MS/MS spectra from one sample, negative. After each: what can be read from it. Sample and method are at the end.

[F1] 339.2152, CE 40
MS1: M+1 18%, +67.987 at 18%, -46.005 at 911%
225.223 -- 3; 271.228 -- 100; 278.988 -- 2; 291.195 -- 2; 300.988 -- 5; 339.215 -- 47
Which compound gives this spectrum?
The ion is C17H32NaO5-. This ion alone may not settle the call. Retention 7.9 min.

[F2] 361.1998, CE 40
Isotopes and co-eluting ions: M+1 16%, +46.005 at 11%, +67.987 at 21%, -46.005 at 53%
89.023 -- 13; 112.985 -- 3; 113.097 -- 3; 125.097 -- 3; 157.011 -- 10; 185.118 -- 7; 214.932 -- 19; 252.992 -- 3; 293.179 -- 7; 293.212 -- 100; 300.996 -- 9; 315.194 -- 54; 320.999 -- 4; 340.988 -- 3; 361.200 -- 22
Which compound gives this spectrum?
The ion is C19H30NaO5-. This ion alone may not settle the call. Retention 7.9 min.

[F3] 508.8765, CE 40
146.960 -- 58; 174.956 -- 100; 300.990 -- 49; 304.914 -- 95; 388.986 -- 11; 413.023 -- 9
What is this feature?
Likely inorganic or metal-containing ion. The spectrum may be mixed. Retention 7.9 min.

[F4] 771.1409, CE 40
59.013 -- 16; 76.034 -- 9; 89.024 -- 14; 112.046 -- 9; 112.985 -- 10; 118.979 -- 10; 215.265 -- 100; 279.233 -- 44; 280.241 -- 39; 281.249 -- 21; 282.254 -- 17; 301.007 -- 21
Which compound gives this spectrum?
Unknown. The spectrum may be mixed. Retention 7.9 min.

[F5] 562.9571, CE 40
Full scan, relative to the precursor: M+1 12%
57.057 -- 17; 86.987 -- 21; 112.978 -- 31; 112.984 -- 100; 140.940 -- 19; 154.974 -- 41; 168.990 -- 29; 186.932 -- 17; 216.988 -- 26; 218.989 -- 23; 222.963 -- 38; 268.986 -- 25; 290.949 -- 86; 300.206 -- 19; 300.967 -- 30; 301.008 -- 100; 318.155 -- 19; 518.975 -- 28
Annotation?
Likely inorganic or metal-containing ion. This scan alone may not settle the call. Retention 7.8 min.

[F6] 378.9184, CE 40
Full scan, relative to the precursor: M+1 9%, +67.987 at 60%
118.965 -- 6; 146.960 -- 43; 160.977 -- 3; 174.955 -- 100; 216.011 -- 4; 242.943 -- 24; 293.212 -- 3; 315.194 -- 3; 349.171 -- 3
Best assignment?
Likely inorganic or metal-containing ion. Retention 7.9 min.

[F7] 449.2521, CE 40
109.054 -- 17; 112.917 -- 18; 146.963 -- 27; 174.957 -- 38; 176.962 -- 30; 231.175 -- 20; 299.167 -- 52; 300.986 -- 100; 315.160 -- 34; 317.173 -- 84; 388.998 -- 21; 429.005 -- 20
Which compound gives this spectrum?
Ion formula probably C23H38NaO7-. This ion alone may not settle the call. Some main peaks are unassigned, so the spectrum may be mixed. The spectrum may be mixed. Retention 7.8 min.

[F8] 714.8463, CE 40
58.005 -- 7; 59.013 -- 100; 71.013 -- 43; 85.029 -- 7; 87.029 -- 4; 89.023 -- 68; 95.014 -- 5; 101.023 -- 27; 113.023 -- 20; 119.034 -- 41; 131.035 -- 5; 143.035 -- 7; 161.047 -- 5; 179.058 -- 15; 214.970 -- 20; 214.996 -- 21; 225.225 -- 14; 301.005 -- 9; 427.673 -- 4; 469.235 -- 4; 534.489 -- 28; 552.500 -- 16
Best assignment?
No annotation. The spectrum may be mixed. Retention 7.8 min.

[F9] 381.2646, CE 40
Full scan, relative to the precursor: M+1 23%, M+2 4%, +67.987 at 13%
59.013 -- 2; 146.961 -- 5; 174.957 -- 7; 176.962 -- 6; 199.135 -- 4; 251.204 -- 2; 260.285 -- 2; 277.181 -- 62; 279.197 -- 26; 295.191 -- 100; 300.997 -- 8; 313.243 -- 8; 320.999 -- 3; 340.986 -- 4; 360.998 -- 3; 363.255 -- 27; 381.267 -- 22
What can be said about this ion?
The ion is C22H37O5-. This scan alone may not settle the call. Retention 7.8 min.

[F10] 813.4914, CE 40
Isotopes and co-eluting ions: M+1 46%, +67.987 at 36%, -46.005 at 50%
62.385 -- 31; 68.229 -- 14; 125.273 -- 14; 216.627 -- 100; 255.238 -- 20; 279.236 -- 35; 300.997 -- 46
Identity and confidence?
Ion formula probably C43H74O12P-. This ion alone may not settle the call. Some main peaks are unassigned, so the spectrum may be mixed. Retention 7.9 min.

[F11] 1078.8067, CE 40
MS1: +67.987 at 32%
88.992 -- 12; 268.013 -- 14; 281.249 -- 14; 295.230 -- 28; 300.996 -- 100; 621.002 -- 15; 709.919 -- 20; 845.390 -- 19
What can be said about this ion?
Ion formula probably C62H113NO11P-. Retention 7.9 min.

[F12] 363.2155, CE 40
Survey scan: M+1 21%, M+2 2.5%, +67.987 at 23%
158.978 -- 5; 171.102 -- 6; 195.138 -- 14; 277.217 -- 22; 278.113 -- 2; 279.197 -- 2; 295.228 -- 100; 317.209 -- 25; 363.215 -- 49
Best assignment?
The ion is C19H32NaO5-. This ion alone may not settle the call. Retention 7.9 min.

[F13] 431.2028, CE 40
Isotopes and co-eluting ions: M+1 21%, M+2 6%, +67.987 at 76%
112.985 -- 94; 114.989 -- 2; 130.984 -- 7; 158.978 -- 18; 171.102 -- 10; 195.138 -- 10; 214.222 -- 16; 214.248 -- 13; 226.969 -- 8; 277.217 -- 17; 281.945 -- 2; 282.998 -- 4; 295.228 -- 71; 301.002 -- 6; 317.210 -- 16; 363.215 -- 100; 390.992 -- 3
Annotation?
Likely magnesium adduct ion: MgC15H36N2O8Cl-. Retention 7.9 min.

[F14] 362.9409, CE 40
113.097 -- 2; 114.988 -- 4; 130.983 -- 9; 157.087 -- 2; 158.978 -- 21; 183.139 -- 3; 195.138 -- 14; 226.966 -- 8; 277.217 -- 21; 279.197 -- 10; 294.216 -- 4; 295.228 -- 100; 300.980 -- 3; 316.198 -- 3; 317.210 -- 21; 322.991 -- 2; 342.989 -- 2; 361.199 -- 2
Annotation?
Likely inorganic or metal-containing ion. This scan alone may not settle the call. The spectrum may be mixed. Retention 7.8 min.

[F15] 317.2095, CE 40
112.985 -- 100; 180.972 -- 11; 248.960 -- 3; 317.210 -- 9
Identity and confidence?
Ion formula probably C18H30NaO3-. This ion alone may not settle the call. Some main peaks are unassigned, so the spectrum may be mixed. The spectrum may be mixed. Retention 7.9 min.

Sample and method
Sample origin: Triticum aestivum
Instrument: Thermo Q Exactive HF-X Orbitrap
Sample: extract: 80% methanol; material: grain; strain: Zhengmai 7698; method: negative polarity, C18; sample source: wheat grains; chromatography: Reversed phase; Thermo Hypersil GOLD C18 (100 x 2.1mm, 1.9um)
Dataset: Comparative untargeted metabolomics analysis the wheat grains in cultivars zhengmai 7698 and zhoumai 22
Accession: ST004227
